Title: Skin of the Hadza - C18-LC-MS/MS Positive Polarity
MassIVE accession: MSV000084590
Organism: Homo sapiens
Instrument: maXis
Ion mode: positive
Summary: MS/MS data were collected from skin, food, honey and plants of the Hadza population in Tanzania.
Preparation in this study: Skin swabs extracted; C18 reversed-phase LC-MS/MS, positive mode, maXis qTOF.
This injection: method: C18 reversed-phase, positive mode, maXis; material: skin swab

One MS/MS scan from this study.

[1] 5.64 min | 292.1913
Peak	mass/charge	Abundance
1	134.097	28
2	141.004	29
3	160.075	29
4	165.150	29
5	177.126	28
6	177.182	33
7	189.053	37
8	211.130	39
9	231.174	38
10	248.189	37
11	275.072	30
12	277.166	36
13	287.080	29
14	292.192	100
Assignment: Likely formula C17H25NO3 ([M+H]+, ion C17H26NO3+).
